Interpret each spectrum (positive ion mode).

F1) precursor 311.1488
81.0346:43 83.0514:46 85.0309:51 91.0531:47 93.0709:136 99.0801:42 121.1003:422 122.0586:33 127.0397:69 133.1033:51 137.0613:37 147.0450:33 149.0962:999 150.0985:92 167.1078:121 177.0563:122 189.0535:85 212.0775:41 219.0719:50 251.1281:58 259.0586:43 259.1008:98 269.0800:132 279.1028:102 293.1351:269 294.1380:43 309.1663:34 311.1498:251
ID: Best ion formula, uncertain: C16H23O6+. (p = 0.61). Elutes at 3.1 min.
Annotated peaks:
- 311.1498: C16H23O6+ (precursor)
- 251.1281: C14H19O4+
- 149.0962: C10H13O+
- 127.0397: C6H7O3+
- 121.1003: C9H13+
- 99.0801: C6H11O+
- 93.0709: C7H9+

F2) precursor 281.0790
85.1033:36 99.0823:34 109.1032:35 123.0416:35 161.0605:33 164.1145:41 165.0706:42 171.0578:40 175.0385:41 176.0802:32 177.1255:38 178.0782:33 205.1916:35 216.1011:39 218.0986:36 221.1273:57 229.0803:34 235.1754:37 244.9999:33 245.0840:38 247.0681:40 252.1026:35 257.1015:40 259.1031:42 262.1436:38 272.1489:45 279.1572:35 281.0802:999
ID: Best ion formula, uncertain: C15H14NaO4+. This scan alone may not settle the call. Elutes at 3.2 min.

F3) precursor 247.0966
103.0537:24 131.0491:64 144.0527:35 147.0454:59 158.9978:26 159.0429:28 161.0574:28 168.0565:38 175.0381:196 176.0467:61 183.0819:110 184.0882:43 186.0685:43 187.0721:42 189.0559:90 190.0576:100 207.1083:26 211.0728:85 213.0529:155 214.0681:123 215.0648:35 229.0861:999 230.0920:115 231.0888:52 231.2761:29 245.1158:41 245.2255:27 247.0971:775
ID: The ion is C14H15O4+. This scan alone may not settle the call. (p = 0.96). Elutes at 3.2 min.
Annotated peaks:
- 247.0971: C14H15O4+ (precursor)
- 229.0861: C14H13O3+
- 131.0491: C9H7O+
Ranked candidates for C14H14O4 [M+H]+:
- Marmesin, CC(C)(O)C1Cc2cc3ccc(=O)oc3cc2O1 9%
- Aegelinol, CC1(C)Oc2cc3oc(=O)ccc3cc2CC1O 7%
- 7-hydroxy-6-(3-hydroxy-3-methylbut-1-enyl)chromen-2-one, CC(C)(O)C=Cc1cc2ccc(=O)oc2cc1O 3%
- something else 81%

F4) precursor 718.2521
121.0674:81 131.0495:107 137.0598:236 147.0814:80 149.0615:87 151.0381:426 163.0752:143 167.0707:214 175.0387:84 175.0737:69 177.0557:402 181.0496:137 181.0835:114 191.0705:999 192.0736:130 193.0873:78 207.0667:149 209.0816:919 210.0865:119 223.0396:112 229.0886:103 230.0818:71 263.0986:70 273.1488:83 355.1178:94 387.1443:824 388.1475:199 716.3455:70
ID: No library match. Formula: undetermined. Small ions: 167.0707 C9H11O3+, 137.0598 C8H9O2+. Elutes at 3.2 min.

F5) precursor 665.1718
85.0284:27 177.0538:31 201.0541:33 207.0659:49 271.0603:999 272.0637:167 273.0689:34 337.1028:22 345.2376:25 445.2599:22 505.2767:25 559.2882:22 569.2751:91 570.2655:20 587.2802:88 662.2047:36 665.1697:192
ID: Tentatively Apigenin 7-(6''-malonylneohesperidoside), CC1OC(OC2C(Oc3cc(O)c4c(=O)cc(-c5ccc(O)cc5)oc4c3)OC(COC(=O)CC(=O)O)C(O)C2O)C(O)C(O)C1O or a related isomer (C30H32O17, [M+H]+). This scan alone may not settle the call. (p = 0.51). Elutes at 3.2 min.
Annotated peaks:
- 665.1697: C30H33O17+ (precursor)
- 271.0603: C15H11O5+
- 207.0659: C11H11O4+
Ranked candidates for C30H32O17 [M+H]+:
- Apigenin 7-(6''-malonylneohesperidoside), CC1OC(OC2C(Oc3cc(O)c4c(=O)cc(-c5ccc(O)cc5)oc4c3)OC(COC(=O)CC(=O)O)C(O)C2O)C(O)C(O)C1O 26%
- something else 74%

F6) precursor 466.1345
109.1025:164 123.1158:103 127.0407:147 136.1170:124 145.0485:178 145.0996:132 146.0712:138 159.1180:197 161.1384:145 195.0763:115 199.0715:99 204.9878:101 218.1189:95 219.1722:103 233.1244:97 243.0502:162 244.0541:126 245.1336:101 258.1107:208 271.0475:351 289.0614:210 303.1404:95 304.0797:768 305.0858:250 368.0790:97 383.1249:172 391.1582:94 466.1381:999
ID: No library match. Formula: undetermined. Small ions: 146.0712 C8H8N3+. Elutes at 3.2 min.

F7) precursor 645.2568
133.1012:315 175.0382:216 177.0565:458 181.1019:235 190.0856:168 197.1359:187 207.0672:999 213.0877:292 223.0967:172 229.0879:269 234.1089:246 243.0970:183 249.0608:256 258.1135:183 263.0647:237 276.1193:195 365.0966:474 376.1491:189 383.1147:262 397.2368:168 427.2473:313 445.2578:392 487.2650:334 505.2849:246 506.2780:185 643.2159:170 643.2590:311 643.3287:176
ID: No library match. Formula: undetermined. Small ions: 133.1012 C10H13+. Elutes at 3.2 min.

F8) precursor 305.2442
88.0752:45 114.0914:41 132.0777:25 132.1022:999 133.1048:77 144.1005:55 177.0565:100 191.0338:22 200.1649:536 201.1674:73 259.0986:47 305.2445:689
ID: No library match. Ranked ion formulas (unconfirmed): C15H33N2O4+, score 0.26. Small ions: 132.1022 C6H14NO2+. Elutes at 3.2 min.

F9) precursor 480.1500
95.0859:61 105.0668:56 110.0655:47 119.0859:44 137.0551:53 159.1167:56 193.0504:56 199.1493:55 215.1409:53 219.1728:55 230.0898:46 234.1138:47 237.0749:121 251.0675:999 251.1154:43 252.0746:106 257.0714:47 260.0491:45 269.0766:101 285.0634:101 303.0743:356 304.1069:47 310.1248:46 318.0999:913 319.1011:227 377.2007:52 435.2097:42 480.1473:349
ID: Best ion formula, uncertain: C22H26NO11+. This scan alone may not settle the call. Elutes at 3.3 min.

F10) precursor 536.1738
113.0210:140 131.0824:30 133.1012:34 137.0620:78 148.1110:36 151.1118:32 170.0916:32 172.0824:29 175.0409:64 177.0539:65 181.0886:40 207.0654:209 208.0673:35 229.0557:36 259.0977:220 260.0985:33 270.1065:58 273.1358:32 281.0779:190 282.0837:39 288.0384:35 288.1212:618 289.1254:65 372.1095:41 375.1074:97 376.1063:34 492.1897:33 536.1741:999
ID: Best ion formula, uncertain: C23H31NNaO12+. This scan alone may not settle the call. (p = 0.69). Elutes at 3.3 min.
Annotated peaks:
- 536.1741: C23H31NNaO12+ (precursor)
- 375.1074: C19H19O8+
- 288.1212: C14H19NNaO4+
- 281.0779: C15H14NaO4+
- 229.0557: C6H13O9+
- 207.0654: C11H11O4+
- 177.0539: C10H9O3+
- 151.1118: C10H15O+
- 133.1012: C10H13+
- 113.0210: C3H6NaO3+

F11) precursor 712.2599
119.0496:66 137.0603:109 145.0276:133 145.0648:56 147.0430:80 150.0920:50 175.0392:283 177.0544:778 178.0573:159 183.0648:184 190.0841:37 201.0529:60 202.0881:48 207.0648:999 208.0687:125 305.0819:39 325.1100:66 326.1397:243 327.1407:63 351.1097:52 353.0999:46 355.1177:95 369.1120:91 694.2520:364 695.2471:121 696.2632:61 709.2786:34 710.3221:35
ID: C36H42NO14+; most likely C36H41NO14 as [M+H]+. No structure assigned. Class: Cinnamic acids and derivatives. (p = 0.88). Elutes at 3.3 min.
Annotated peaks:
- 694.2520: C36H40NO13+
- 369.1120: C24H17O4+
- 355.1177: C20H19O6+
- 326.1397: C19H20NO4+
- 207.0648: C11H11O4+
- 183.0648: C9H11O4+
- 177.0544: C10H9O3+
- 175.0392: C10H7O3+
- 150.0920: C9H12NO+
- 145.0648: C10H9O+
- 145.0276: C9H5O2+
- 137.0603: C8H9O2+
- 119.0496: C8H7O+

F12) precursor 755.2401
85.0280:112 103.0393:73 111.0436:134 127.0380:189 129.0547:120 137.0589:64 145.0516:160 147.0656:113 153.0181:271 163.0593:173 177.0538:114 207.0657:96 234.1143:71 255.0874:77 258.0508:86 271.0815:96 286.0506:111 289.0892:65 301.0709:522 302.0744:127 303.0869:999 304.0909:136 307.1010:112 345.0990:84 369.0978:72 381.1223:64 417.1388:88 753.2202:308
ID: Likely COc1cc(C2CC(=O)c3c(O)cc(OC4OC(COC(=O)CC(C)(O)CC(=O)O)C(O)C(O)C4OC4OC(C)C(O)C(O)C4O)cc3O2)ccc1O or a close isomer (C34H42O19, [M+H]+). (p = 0.90). Elutes at 3.3 min.
Annotated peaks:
- 417.1388: C18H25O11+
- 369.0978: C20H17O7+
- 303.0869: C16H15O6+
- 301.0709: C16H13O6+
- 271.0815: C12H15O7+
- 255.0874: C12H15O6+
- 207.0657: C11H11O4+
- 163.0593: C6H11O5+
- 153.0181: C7H5O4+
- 147.0656: C6H11O4+
- 137.0589: C8H9O2+
- 129.0547: C6H9O3+
- 111.0436: C6H7O2+
- 103.0393: C4H7O3+
- 85.0280: C4H5O2+
Ranked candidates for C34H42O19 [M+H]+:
- Brutieridin, COc1ccc(C2CC(=O)c3c(O)cc(OC4OC(COC(=O)CC(C)(O)CC(=O)O)C(O)C(O)C4OC4OC(C)C(O)C(O)C4O)cc3O2)cc1O 23%
- COc1cc(C2CC(=O)c3c(O)cc(OC4OC(COC(=O)CC(C)(O)CC(=O)O)C(O)C(O)C4OC4OC(C)C(O)C(O)C4O)cc3O2)ccc1O 18%
- something else 59%

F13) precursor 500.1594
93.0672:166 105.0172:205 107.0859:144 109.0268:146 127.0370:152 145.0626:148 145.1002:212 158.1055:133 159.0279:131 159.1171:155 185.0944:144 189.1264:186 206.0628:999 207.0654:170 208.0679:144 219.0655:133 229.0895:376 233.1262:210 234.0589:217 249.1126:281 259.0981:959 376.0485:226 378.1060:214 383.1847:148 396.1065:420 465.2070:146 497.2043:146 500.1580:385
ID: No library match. Formula: undetermined. Small ions: 159.1171 C12H15+, 107.0859 C8H11+. Elutes at 3.3 min.

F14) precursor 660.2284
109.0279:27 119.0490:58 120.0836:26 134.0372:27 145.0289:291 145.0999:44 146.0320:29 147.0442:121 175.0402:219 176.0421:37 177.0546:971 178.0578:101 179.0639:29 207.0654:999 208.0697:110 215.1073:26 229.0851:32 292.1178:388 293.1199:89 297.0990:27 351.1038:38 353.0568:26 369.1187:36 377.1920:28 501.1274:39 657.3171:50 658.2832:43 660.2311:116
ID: C32H38NO14+; most likely C32H37NO14 as [M+H]+. No structure assigned. (p = 0.74). Elutes at 3.3 min.
Annotated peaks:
- 660.2311: C32H38NO14+ (precursor)
- 292.1178: C15H18NO5+
- 207.0654: C11H11O4+
- 177.0546: C10H9O3+
- 147.0442: C9H7O2+
- 145.0289: C9H5O2+
- 119.0490: C8H7O+

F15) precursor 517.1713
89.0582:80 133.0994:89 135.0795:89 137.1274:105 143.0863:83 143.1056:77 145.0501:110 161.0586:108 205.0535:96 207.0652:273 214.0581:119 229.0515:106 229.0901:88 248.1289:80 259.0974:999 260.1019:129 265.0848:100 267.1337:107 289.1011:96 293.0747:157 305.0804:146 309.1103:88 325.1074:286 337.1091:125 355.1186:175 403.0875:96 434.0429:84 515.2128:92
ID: Best ion formula, uncertain: C26H29O11+. (p = 0.80). Elutes at 3.3 min.
Annotated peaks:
- 355.1186: C20H19O6+
- 325.1074: C19H17O5+
- 305.0804: C19H13O4+
- 289.1011: C23H13+
- 259.0974: C15H15O4+
- 207.0652: C11H11O4+
- 145.0501: C6H9O4+
- 143.0863: C11H11+

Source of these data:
Source: Citrus sinensis
Instrument: maXis 4G
Preparation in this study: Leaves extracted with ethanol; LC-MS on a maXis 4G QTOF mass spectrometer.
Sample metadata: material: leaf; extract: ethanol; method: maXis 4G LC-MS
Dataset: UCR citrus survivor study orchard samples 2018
